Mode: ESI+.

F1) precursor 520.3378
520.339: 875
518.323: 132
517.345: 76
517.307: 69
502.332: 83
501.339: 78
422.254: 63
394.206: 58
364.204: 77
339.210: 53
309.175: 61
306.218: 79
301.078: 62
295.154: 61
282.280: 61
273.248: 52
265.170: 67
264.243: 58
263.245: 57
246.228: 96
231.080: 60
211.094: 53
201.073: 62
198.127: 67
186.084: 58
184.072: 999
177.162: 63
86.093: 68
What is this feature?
A weak lead: LPC 18:2, C26H50NO7P, [M+H]+. Observed at 335 s.
Peak assignments: 184.072 C5H15NO4P+; 282.280 C18H36NO+; 306.218 C15H33NO3P+; 502.332 C26H49NO6P+ loss of H2O; 520.339 C26H51NO7P+ (precursor)

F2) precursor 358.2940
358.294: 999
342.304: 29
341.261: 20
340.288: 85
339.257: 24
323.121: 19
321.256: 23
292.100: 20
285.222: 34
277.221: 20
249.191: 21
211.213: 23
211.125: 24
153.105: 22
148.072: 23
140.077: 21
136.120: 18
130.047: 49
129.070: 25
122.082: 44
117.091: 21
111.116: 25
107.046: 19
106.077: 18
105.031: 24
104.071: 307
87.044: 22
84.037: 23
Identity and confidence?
Ion formula probably C20H40NO4+. Observed at 336 s.
Peak assignments: 87.044 C4H7O2+; 104.071 C4H10NO2+; 111.116 C8H15+; 117.091 C6H13O2+; 122.082 C4H12NO3+; 129.070 C10H9+; 358.294 C20H40NO4+ (precursor)

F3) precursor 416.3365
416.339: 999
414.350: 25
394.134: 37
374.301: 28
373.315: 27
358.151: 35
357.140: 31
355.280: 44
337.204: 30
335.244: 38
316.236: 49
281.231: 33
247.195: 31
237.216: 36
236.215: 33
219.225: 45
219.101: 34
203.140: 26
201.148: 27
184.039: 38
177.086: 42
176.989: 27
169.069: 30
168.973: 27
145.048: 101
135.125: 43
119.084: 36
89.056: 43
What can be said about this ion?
Ion formula probably C23H46NO5+. A better scan would help confirm this. Observed at 336 s.

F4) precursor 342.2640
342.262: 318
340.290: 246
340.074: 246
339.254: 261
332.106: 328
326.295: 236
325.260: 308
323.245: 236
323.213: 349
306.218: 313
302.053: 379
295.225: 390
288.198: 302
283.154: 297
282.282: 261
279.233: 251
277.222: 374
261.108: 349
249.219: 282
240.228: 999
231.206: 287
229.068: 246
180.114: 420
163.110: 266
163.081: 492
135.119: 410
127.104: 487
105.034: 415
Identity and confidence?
The ion is C19H36NO4+. A better scan would help confirm this. Observed at 336 s.

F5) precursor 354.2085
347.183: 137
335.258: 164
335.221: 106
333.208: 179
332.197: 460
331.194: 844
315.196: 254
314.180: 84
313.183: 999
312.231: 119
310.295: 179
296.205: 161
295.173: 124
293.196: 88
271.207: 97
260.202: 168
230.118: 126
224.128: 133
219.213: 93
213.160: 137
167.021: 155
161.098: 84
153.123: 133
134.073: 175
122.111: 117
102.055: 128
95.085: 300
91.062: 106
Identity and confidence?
Small ions: 102.055 C4H8NO2+, 95.085 C7H11+. Observed at 338 s.

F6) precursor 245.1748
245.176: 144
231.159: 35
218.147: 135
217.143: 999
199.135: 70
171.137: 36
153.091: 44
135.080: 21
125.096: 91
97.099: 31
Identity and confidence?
Likely Diethyl azelate, CCOC(=O)CCCCCCCC(=O)OCC (C13H24O4, [M+H]+). Class: Fatty Acyls. Observed at 340 s.
Peak assignments: 125.096 C8H13O+; 217.143 C11H21O4+ loss of C2H4; 245.176 C13H25O4+ (precursor)
Candidates for C13H24O4 [M+H]+, with the chance of each: Diethyl azelate, CCOC(=O)CCCCCCCC(=O)OCC: 0.82; other: 0.18

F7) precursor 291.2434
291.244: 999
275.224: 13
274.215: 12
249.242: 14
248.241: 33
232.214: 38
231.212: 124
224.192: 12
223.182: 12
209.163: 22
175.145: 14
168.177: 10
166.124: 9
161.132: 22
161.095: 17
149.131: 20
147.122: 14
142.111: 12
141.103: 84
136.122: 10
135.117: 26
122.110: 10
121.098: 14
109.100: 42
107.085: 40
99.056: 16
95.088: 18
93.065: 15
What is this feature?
Likely formula C18H30N2O ([M+H]+, ion C18H31N2O+). Observed at 340 s.
Peak assignments: 99.056 C4H7N2O+; 107.085 C8H11+; 109.100 C8H13+; 135.117 C10H15+; 141.103 C7H13N2O+; 149.131 C11H17+; 161.095 C11H13O+; 161.132 C12H17+; 209.163 C12H21N2O+ loss of C6H10; 223.182 C13H23N2O+ loss of C5H8; 231.212 C17H27+ loss of CH4N2O; 274.215 C18H28NO+ loss of NH3; 291.244 C18H31N2O+ (precursor)

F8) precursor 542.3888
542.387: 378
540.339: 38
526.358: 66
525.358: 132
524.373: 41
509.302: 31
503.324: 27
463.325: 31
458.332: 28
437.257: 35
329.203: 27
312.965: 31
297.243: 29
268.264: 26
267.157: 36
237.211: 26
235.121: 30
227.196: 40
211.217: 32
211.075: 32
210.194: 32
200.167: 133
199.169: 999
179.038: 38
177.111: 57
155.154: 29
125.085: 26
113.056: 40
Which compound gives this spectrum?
Tentatively CCCCCCCCCC(=O)OCCOCCOCCOCCOCCOCCOCCOCCO (C26H52O10, [M+NH4]+). Class: Fatty Acyls. A better scan would help confirm this. Observed at 341 s.
Peak assignments: 177.111 C8H17O4+; 199.169 C12H23O2+; 525.358 C26H53O10+ loss of NH3; 542.387 C26H56NO10+ (precursor)
Candidates for C26H52O10 [M+NH4]+, with the chance of each: CCCCCCCCCC(=O)OCCOCCOCCOCCOCCOCCOCCOCCO: 0.66; other: 0.34

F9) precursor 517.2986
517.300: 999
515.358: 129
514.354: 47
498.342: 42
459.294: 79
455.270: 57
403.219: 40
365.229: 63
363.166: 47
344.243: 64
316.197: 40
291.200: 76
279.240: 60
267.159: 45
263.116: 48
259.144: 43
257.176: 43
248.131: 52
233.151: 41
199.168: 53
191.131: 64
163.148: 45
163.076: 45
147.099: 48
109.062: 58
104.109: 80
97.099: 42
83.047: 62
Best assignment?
Ion formula probably C23H49O10S+. A better scan would help confirm this. Observed at 342 s.

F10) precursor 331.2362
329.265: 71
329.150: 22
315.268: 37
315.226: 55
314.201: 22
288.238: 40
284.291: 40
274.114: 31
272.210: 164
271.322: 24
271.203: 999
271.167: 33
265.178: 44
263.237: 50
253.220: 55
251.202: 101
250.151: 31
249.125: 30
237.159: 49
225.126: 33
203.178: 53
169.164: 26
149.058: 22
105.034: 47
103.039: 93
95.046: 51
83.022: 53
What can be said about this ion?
Small ions: 103.039 C4H7O3+. Ranked ion formulas (unconfirmed): C20H31N2O2+ (44% of fragment height). Observed at 342 s.

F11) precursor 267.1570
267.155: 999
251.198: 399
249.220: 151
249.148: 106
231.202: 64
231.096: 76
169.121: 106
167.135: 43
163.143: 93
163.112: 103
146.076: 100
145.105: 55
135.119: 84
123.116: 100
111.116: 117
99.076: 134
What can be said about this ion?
Neutral losses: H2O to 249.148. Small ions: 163.143 C7H19N2O2+, 111.116 C8H15+. Observed at 343 s.

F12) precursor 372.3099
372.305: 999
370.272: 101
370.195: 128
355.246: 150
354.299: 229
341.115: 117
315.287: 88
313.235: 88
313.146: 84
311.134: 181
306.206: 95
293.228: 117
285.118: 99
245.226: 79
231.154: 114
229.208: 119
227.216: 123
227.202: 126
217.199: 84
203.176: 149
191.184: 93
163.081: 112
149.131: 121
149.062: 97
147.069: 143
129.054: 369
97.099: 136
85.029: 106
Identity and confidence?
Neutral losses: H2O to 354.299, C3H9N to 313.235. Small ions: 85.029 C4H5O2+. Observed at 344 s.

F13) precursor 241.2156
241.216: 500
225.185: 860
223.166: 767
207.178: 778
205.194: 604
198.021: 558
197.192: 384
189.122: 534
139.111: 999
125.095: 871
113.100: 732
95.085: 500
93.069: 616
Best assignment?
Ion formula probably C15H29O2+. Observed at 345 s.
Peak assignments: 93.069 C7H9+; 95.085 C7H11+; 125.095 C8H13O+; 139.111 C9H15O+; 205.194 C15H25+ loss of 2 H2O; 225.185 C14H25O2+ loss of CH4; 241.216 C15H29O2+ (precursor)
Candidates for C15H28O2 [M+H]+, with the chance of each: 3,3,11-trimethyl-4-propan-2-yl-1,5-dioxaspiro[5.5]undecane, CC(C)C1OC2(CCCCC2C)OCC1(C)C: 0.17; 3-ethyl-9-methyl-4-propyl-1,5-dioxaspiro[5.5]undecane, CCCC1OC2(CCC(C)CC2)OCC1CC: 0.05; other: 0.78

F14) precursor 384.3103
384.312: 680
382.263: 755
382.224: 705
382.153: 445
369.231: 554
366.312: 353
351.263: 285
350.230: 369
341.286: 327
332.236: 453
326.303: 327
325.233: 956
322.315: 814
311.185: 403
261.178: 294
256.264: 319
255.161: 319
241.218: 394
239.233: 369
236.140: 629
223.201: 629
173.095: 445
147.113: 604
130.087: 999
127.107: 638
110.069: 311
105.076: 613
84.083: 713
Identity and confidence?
Ion formula probably C22H42NO4+. Much of the strong signal is not assigned to this ion. Observed at 345 s.

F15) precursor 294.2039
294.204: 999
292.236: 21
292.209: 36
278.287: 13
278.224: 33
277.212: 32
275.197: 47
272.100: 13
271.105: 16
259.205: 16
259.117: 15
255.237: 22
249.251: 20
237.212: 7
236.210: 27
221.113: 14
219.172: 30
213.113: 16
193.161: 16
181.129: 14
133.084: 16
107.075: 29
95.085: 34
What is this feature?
The ion is C17H28NO3+. A better scan would help confirm this. Observed at 346 s.

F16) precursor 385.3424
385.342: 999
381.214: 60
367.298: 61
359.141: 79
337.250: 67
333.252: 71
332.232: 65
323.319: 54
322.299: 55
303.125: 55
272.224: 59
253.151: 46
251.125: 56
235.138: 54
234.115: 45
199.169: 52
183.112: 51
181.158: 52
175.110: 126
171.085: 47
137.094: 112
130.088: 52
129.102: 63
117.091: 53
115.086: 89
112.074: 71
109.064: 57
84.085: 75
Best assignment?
Ion formula probably C22H45N2O3+. A better scan would help confirm this. Observed at 346 s.

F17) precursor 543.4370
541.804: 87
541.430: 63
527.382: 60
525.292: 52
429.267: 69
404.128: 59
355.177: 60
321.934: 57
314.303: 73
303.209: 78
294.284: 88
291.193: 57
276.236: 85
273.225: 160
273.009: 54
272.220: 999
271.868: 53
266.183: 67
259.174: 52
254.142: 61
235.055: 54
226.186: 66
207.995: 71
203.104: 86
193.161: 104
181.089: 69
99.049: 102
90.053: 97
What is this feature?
Ion formula probably C30H59N2O6+. Observed at 346 s.
Peak assignments: 272.220 C15H30NO3+; 314.303 C19H40NO2+

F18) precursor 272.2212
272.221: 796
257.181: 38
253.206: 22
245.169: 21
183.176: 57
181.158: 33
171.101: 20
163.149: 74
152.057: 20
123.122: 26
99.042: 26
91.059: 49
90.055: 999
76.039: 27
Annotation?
Tentatively N-Dodecanoyl-N-methylglycine, CCCCCCCCCCCC(=O)N(C)CC(=O)O or a related isomer (C15H29NO3, [M+H]+). Class: Carboxylic acids and derivatives. Observed at 347 s.
Peak assignments: 90.055 C3H8NO2+; 163.149 C12H19+; 272.221 C15H30NO3+ (precursor)
Candidates for C15H29NO3 [M+H]+, with the chance of each: N-Dodecanoyl-N-methylglycine, CCCCCCCCCCCC(=O)N(C)CC(=O)O: 0.64; 2-(dodecanoylamino)propanoic acid, CCCCCCCCCCCC(=O)NC(C)C(=O)O: 0.06; other: 0.30

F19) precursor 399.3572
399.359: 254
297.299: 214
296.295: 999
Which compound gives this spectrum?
[M+H]+ of C23H46N2O3; probably pendecamaine, CCCCCCCCCCCCCCCC(=O)NCCC[N+](C)(C)CC(=O)[O-] or a near isomer. Class: Carboxylic acids and derivatives. Observed at 348 s.
Peak assignments: 296.295 C19H38NO+; 399.359 C23H47N2O3+ (precursor)
Candidates for C23H46N2O3 [M+H]+, with the chance of each: pendecamaine, CCCCCCCCCCCCCCCC(=O)NCCC[N+](C)(C)CC(=O)[O-]: 0.80; other: 0.20

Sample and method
Sample origin: Homo sapiens
Acquired on: maXis
Preparation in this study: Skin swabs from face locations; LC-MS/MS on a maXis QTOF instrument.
Sample: time: day 14, 88 hours after use; material: facial skin swab; treatment: Colgate facial cleanser
Dataset: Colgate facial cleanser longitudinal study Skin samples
Tags: Facial cleanser, skin, temporal
